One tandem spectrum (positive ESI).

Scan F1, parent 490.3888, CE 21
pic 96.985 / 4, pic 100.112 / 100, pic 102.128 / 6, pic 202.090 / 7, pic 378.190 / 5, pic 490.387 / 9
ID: Tentative composition C30H52NO4+. A better scan would help confirm this. Estimated probability 0.82. Retention time: 5.7 min.
Fragment ions: 100.112: C6H14N+; 102.128: C6H16N+; 490.387: C30H52NO4+ (precursor)

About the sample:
Species: Homo sapiens; human cytomegalovirus
Mass spectrometer: Thermo Orbitrap Exploris 240
Dose: 100 ug/mL
Material: cultured primary fibroblast cells
Time: 72 hours post infection
Treatment: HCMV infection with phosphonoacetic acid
Method: positive mode, reversed phase C18
Strain: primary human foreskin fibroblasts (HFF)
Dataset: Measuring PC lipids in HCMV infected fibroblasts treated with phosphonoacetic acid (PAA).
